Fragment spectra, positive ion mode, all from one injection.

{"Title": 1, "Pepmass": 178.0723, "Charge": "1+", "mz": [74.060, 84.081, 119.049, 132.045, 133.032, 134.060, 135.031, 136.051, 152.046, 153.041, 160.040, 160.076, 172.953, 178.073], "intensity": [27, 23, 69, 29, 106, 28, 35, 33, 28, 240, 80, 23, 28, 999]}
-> Ion formula C7H8N5O+; adduct and structure open. This ion alone may not settle the call. Eluted at 0.4 min.

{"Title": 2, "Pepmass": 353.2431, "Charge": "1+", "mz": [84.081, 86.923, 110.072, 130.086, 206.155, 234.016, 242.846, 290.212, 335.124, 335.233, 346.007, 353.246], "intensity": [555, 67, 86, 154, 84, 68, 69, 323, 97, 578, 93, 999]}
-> Neutral losses: H2O to 335.233. Candidate ion formulas, none certain: C19H33N2O4+ (score 0.96, explains 55%). If right, neutral C19H32N2O4, [M+H]+. Assuming C19H33N2O4+: peaks explained: 335.233 C19H31N2O3+, 290.212 C18H28NO2+, 130.086 C6H12NO2+, 84.081 C5H10N+. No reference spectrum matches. Eluted at 0.4 min.

{"Title": 3, "Pepmass": 191.1066, "Charge": "1+", "mz": [51.008, 74.960, 76.880, 79.054, 105.070, 124.006, 129.069, 131.086, 145.101, 146.060, 149.096, 163.076, 173.096, 191.106], "intensity": [63, 60, 63, 85, 126, 68, 82, 612, 486, 154, 274, 139, 151, 999], "annotation": ["", "", "", "C6H7+", "C8H9+ (loss of C4H6O2)", "", "C10H9+ (loss of C2H6O2)", "C10H11+ (loss of C2H4O2)", "C11H13+ (loss of CH2O2)", "", "C10H13O+ (loss of C2H2O)", "C10H11O2+ (loss of C2H4)", "C12H13O+ (loss of H2O)", "C12H15O2+ (precursor)"]}
-> Ion formula C12H15O2+; adduct and structure open. A better scan would help confirm this. Eluted at 2.1 min.

{"Title": 4, "Pepmass": 329.1579, "Charge": "1+", "mz": [132.044, 197.105, 214.132, 224.116, 241.142, 242.126, 244.108, 258.110, 269.128, 270.109, 285.169, 287.136, 312.131, 329.158], "intensity": [101, 35, 27, 60, 89, 11, 42, 30, 28, 65, 44, 107, 253, 999], "annotation": ["C8H6NO+", "C11H14N2Na+", "C11H17N3Na+", "C12H15N3Na+", "C12H18N4Na+ (loss of C3H4O3)", "C12H17N3NaO+ (loss of C3H5NO2)", "C13H14N3O2+ (loss of C2H8NNaO)", "C13H17NNaO3+ (loss of C2H5N3)", "", "", "C14H22N4NaO+ (loss of CO2)", "C14H20N2NaO3+ (loss of CH2N2)", "C15H19N3NaO3+ (loss of NH3)", "C15H22N4NaO3+ (precursor)"]}
-> Best ion formula, uncertain: C15H22N4NaO3+. Eluted at 2.2 min.

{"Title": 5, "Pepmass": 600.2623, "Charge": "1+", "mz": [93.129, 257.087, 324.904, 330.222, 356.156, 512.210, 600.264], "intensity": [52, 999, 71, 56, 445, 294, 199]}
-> Candidate ion formulas, none certain: C26H43NNaO13+ (score 0.40, explains 83%). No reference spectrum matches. Eluted at 2.3 min.

{"Title": 6, "Pepmass": 342.1706, "Charge": "1+", "mz": [58.066, 242.145, 265.085, 297.113, 299.129, 342.169], "intensity": [831, 70, 423, 689, 82, 999], "annotation": ["C3H8N+", "", "C17H13O3+ (loss of C3H11NO)", "C18H17O4+ (loss of C2H7N)", "C18H19O4+ (loss of C2H5N)", "C20H24NO4+ (precursor)"]}
-> Ion formula C20H24NO4+; adduct and structure open. Class: Aporphines. Eluted at 2.6 min.
Chance of each structure for C20H23NO4 [M+H]+: 0.30 Magnoflorine, COc1cc2c3c(c1[O-])-c1c(ccc(OC)c1O)CC3[N+](C)(C)CC2; 0.70 something else

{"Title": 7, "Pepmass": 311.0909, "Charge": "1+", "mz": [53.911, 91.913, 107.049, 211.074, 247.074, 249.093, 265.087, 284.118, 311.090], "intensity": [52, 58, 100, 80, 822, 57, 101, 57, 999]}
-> C18H15O5+; most likely C18H14O5 as [M+H]+. No structure assigned. Eluted at 3.2 min.

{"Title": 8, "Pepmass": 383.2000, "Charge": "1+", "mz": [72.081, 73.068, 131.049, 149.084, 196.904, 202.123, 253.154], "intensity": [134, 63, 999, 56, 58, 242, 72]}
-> By mass alone: 72.081 C4H10N+. Candidate ion formulas, none certain: C19H31N2O4S+ (score 0.19, explains 83%). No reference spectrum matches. Eluted at 3.9 min.

{"Title": 9, "Pepmass": 199.1500, "Charge": "1+", "mz": [74.097, 91.054, 100.076, 105.070, 119.086, 129.070, 131.085, 143.085, 156.965, 157.102, 170.109, 170.942, 171.118, 199.148], "intensity": [206, 23, 40, 42, 30, 24, 41, 215, 26, 265, 28, 21, 91, 999], "annotation": ["", "C7H7+", "", "C8H9+ (loss of C7H10)", "C9H11+ (loss of C6H8)", "C10H9+ (loss of C5H10)", "C10H11+ (loss of C5H8)", "C11H11+ (loss of C4H8)", "", "C12H13+ (loss of C3H6)", "C13H14+•", "", "C13H15+ (loss of C2H4)", "C15H19+ (precursor)"]}
-> Best ion formula, uncertain: C15H19+. Eluted at 4.5 min.

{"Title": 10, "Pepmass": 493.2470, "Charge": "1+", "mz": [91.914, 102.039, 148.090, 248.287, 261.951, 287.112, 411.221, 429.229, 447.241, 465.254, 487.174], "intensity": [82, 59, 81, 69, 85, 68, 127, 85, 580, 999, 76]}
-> Neutral losses: CO to 465.254, CH2O2 to 447.241. Candidate ion formulas, none certain: C23H41O9S+ (score 0.10, explains 62%). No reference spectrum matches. Eluted at 4.5 min.

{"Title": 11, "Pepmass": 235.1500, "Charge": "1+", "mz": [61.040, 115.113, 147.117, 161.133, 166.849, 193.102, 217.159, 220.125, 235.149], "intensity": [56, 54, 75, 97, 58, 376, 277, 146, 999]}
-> By mass alone: 161.133 C12H17+, 147.117 C11H15+. No formula scored well. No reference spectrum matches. Eluted at 4.6 min.

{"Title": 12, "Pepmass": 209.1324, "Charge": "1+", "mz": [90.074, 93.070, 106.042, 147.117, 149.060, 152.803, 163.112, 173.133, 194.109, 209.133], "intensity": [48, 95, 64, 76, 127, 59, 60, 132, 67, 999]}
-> Best ion formula, uncertain: C16H17+. A better scan would help confirm this. Eluted at 4.6 min.

{"Title": 13, "Pepmass": 316.2475, "Charge": "1+", "mz": [60.045, 60.081, 67.041, 67.055, 85.029, 95.086, 109.102, 164.955, 257.101, 280.264, 290.154, 298.273, 316.247], "intensity": [82, 75, 50, 58, 999, 113, 50, 56, 70, 208, 48, 276, 315], "annotation": ["C2H6NO+", "C3H10N+", "", "C5H7+", "C4H5O2+", "C7H11+", "C8H13+", "", "", "", "", "", "C17H34NO4+ (precursor)"]}
-> Best ion formula, uncertain: C17H34NO4+. The call may need more than this one scan. Eluted at 4.7 min.

{"Title": 14, "Pepmass": 287.1999, "Charge": "1+", "mz": [93.069, 107.086, 107.938, 121.101, 131.085, 145.102, 173.132, 207.049, 225.123, 227.180, 246.215, 287.200], "intensity": [31, 44, 28, 46, 40, 44, 46, 38, 29, 182, 30, 999], "annotation": ["", "C8H11+", "", "C9H13+", "C10H11+", "C11H13+", "C13H17+", "", "", "C17H23+ (loss of C2H4O2)", "", "C19H27O2+ (precursor)"]}
-> Best ion formula, uncertain: C19H27O2+. Eluted at 5.8 min.
Chance of each structure for C19H26O2 [M+H]+: 0.10 COC(=O)C1CC2C(C)(C)CCCC2(C)c2ccccc21; 0.90 something else

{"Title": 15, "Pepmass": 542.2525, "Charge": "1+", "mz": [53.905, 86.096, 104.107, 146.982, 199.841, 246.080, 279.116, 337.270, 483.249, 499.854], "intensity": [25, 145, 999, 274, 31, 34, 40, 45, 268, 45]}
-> By mass alone: 104.107 C5H14NO+, 86.096 C5H12N+. Possible markers: 104.107 (choline). No formula scored well. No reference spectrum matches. Eluted at 6.0 min.

{"Title": 16, "Pepmass": 483.3652, "Charge": "1+", "mz": [107.876, 115.036, 281.286, 296.142, 466.395, 483.365], "intensity": [20, 526, 21, 22, 26, 999], "annotation": ["", "C3H8NaO3+", "", "", "", "C26H52NaO6+ (precursor)"]}
-> Best ion formula, uncertain: C26H52NaO6+. Eluted at 7.7 min.
Chance of each structure for C26H52O6 [M+Na]+: 0.22 2-(hydroxymethyl)-6-icosoxyoxane-3,4,5-triol, CCCCCCCCCCCCCCCCCCCCOC1OC(CO)C(O)C(O)C1O; 0.04 2-[2-[2-(2-hydroxyethoxy)ethoxy]ethoxy]ethyl octadecanoate, CCCCCCCCCCCCCCCCCC(=O)OCCOCCOCCOCCO; 0.74 something else

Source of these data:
Species: Mus musculus
Acquired on: Q Exactive
Run details: method: C18 reverse phase, positive mode, Q Exactive; latitude and longitude as deposited: 40.10 N, 107.25 W; social defeat: SHC; material: feces; setting: chronic disruption of rhythms; time: day -1; strain: C57BL/6N; treatment: vehicle (borate-buffered saline)
Data set: ONR Primary - Stool
Keywords: GNPS, stool, sleep, metabolomics
MassIVE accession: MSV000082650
